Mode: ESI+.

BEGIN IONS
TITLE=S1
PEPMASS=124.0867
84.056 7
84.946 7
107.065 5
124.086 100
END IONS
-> Likely formula C6H9N3 ([M+H]+, ion C6H10N3+). RT 11.8 min.

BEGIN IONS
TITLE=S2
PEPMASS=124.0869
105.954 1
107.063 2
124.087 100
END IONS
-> The ion is C6H10N3+. This scan alone may not settle the call. RT 13.8 min.

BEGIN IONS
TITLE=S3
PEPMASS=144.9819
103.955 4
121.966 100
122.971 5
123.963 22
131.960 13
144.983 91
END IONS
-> Reads as inorganic or metal-containing ion. RT 12.9 min.

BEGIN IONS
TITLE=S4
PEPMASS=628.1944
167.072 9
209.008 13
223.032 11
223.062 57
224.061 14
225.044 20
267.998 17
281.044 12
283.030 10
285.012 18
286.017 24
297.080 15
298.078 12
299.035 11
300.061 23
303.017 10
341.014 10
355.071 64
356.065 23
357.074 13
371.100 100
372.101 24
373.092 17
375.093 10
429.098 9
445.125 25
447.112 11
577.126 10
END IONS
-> Reads as siloxane background ion. This scan alone may not settle the call. RT 11.3 min.

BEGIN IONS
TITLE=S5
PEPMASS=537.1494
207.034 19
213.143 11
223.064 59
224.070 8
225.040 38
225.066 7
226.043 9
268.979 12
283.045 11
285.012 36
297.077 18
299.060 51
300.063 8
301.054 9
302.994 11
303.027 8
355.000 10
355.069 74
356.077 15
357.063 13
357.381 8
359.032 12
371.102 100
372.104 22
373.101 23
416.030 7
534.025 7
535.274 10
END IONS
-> Reads as siloxane background ion. RT 10.3 min.

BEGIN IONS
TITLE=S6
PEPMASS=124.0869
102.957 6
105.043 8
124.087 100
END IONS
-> Ion formula probably C6H10N3+. This scan alone may not settle the call. RT 11.4 min.

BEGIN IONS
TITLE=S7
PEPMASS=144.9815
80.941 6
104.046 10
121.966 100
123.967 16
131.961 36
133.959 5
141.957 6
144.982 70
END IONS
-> Reads as inorganic or metal-containing ion. RT 11.8 min.

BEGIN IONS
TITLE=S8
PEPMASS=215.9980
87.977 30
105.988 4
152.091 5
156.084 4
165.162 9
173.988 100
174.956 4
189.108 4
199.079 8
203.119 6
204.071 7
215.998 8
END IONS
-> Reads as inorganic or metal-containing ion. This scan alone may not settle the call. RT 14.2 min.

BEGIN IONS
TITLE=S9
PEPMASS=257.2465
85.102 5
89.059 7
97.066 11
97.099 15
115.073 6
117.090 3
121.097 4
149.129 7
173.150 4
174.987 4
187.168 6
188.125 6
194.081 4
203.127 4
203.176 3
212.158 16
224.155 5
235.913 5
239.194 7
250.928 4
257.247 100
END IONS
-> Ion formula probably C16H33O2+. RT 10.1 min.

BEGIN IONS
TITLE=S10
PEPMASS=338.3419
83.087 3 C6H11+
95.088 2
97.067 1
97.103 5
100.087 2
107.082 2
109.102 1 C8H13+
114.093 1
123.123 1
125.092 1
135.125 2
153.167 2
156.137 2 C9H18NO+
163.148 2 C12H19+
170.161 2
177.163 2 C13H21+
184.888 1
212.204 3
226.213 3 C14H28NO+
237.230 1
240.230 2 C15H30NO+ loss of C7H14
254.258 1
255.295 1
282.279 1 C18H36NO+ loss of C4H8
303.305 6 C22H39+ loss of H2O + NH3
321.317 10 C22H41O+ loss of NH3
322.314 4
338.343 100 precursor
END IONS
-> Likely the lipid FA 22:1 amide (C22H43NO, [M+H]+). RT 11.4 min.

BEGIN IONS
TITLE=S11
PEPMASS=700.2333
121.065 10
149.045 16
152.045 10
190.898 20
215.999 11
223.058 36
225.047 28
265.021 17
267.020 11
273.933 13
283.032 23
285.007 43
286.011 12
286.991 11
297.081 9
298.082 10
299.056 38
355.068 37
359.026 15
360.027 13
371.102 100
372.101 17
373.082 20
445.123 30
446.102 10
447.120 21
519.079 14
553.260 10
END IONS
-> Reads as siloxane background ion. This scan alone may not settle the call. RT 13.8 min.

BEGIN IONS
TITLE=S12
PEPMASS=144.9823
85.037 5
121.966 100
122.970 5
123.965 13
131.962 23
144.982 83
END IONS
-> Reads as inorganic or metal-containing ion. RT 13.5 min.

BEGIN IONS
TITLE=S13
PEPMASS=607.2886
177.106 2
281.912 2
289.117 2 C15H17N2O4+
417.211 6 C21H29N4O5+
418.185 2
431.171 4
433.226 3
434.233 2 C27H32NO4+
445.206 3
446.288 2
446.861 2
447.216 5
448.208 2
460.222 3
461.229 5
470.893 2
489.200 2 C33H29O4+
491.254 3
505.244 3
506.233 4 C33H32NO4+
520.242 2 C34H34NO4+ loss of C2H5N3O
522.522 2
533.249 3 C33H33N4O3+ loss of C3H6O2
533.268 3
534.260 7 C35H36NO4+ loss of CH3N3O
535.273 12 C33H35N4O3+ loss of C3H4O2
605.407 5
607.289 100 precursor
END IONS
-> Likely formula C36H38N4O5 ([M+H]+, ion C36H39N4O5+). This scan alone may not settle the call. RT 10.3 min.

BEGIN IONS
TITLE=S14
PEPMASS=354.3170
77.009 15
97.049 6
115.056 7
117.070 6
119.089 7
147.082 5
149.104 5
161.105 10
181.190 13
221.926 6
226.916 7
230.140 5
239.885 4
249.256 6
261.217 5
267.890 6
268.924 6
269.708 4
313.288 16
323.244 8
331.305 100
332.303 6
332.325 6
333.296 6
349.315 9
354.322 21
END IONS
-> No confident match or formula. RT 11.0 min.

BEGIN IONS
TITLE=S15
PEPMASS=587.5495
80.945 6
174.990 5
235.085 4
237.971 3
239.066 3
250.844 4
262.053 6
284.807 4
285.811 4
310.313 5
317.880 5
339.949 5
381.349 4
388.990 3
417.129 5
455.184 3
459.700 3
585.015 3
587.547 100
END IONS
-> The ion is C36H72N2NaO2+. This ion alone may not settle the call. RT 13.1 min.

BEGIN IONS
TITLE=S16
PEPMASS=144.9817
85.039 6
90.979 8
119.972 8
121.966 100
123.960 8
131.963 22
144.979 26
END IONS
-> Reads as inorganic or metal-containing ion. RT 11.2 min.

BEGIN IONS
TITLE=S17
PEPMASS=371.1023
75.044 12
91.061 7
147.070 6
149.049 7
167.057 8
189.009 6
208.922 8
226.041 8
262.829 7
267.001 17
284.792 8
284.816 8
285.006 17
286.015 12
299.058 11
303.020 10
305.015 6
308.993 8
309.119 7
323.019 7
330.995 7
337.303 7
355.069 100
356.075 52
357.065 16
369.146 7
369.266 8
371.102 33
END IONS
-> Reads as siloxane background ion. RT 11.6 min.

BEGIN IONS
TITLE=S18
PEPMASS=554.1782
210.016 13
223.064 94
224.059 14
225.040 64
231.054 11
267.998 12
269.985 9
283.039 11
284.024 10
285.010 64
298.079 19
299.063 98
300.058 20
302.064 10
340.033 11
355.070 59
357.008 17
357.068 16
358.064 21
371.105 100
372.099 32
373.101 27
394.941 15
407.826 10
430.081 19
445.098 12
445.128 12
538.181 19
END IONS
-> Reads as siloxane background ion. RT 10.3 min.

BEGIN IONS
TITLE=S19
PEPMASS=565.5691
231.974 2
281.297 10 C18H37N2+
282.278 37 C18H36NO+
283.279 4
299.306 20 C18H39N2O+
300.310 2
309.328 8
310.311 30 C20H40NO+
311.313 8
312.314 2
327.335 9 C20H43N2O+
328.340 2
565.569 100 precursor
END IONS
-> [M+H]+ of C36H72N2O2; probably N-[2-(hexadecanoylamino)ethyl]octadecanamide, CCCCCCCCCCCCCCCCCC(=O)NCCNC(=O)CCCCCCCCCCCCCCC or a near isomer. RT 13.1 min.
Ranked candidates for C36H72N2O2 [M+H]+: 0.72 N-[2-(hexadecanoylamino)ethyl]octadecanamide, CCCCCCCCCCCCCCCCCC(=O)NCCNC(=O)CCCCCCCCCCCCCCC; 0.28 none of these

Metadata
Organism or sample type: Citrus sinensis
Instrument: maXis 4G
Study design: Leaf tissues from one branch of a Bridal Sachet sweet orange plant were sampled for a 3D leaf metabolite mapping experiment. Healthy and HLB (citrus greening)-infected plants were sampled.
Material: leaf
Extract: ethanol (100%)
Data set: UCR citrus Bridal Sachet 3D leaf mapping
Tags: citrus, orange, HLB, greening, leaf
